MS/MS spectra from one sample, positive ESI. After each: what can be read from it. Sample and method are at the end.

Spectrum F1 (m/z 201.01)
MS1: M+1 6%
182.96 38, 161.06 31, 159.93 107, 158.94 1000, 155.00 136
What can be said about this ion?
Reads as inorganic or metal-containing ion. RT 0.6 min. Energy setting: 35.

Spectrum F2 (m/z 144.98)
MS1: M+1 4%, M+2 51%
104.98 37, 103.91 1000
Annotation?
Reads as inorganic or metal-containing ion. RT 0.2 min. Energy setting: 35.

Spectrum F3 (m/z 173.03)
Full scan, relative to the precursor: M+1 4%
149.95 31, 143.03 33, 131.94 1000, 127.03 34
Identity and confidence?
Reads as inorganic or metal-containing ion. RT 0.6 min. Energy setting: 35.

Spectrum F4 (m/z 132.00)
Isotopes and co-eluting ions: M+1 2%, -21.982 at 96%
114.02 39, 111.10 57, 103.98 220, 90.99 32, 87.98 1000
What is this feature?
Reads as inorganic or metal-containing ion. RT 0.6 min. Energy setting: 35.

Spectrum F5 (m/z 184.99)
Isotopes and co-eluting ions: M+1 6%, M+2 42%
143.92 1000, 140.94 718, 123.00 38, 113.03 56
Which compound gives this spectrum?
Reads as inorganic or metal-containing ion. RT 0.4 min. Energy setting: 35.

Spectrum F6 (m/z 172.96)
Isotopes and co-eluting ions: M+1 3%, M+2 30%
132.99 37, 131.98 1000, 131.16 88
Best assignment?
Reads as inorganic or metal-containing ion. RT 0.4 min. Energy setting: 35.

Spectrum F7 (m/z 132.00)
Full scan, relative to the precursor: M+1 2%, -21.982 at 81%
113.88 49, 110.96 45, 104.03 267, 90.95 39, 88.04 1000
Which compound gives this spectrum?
Reads as inorganic or metal-containing ion. A better scan would help confirm this. RT 0.6 min. Energy setting: 35.

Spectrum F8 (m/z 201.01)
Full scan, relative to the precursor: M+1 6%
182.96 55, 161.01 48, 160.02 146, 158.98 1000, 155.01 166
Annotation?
Reads as inorganic or metal-containing ion. A better scan would help confirm this. RT 0.5 min. Energy setting: 35.

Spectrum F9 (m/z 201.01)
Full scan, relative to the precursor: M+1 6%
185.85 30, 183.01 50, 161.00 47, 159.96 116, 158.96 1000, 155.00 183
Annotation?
Reads as inorganic or metal-containing ion. RT 0.6 min. Energy setting: 35.

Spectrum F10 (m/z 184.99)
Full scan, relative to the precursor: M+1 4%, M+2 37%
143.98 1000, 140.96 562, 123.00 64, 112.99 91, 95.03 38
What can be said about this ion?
Reads as inorganic or metal-containing ion. RT 0.5 min. Energy setting: 35.

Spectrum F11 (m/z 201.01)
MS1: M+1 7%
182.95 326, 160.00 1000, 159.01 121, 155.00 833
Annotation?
Reads as inorganic or metal-containing ion. A better scan would help confirm this. RT 0.5 min. Energy setting: 35.

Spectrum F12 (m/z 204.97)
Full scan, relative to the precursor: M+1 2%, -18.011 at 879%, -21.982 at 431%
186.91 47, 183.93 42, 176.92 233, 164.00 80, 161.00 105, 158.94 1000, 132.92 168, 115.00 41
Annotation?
Reads as inorganic or metal-containing ion. RT 0.6 min. Energy setting: 35.

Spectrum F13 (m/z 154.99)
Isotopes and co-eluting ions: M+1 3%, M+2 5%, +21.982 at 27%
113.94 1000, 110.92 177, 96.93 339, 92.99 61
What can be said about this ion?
Reads as inorganic or metal-containing ion. RT 0.6 min. Energy setting: 35.

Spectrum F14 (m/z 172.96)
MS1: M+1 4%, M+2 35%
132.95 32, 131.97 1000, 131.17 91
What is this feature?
Reads as inorganic or metal-containing ion. RT 0.5 min. Energy setting: 35.

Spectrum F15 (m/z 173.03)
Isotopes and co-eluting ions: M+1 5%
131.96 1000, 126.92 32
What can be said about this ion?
Reads as inorganic or metal-containing ion. RT 0.6 min. Energy setting: 35.

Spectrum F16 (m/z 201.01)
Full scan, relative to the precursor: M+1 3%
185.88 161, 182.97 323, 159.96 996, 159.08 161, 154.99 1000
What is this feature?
Reads as inorganic or metal-containing ion. A better scan would help confirm this. RT 0.5 min. Energy setting: 35.

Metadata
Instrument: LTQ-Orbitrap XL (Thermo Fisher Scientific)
Run details: blank or medium control
Project: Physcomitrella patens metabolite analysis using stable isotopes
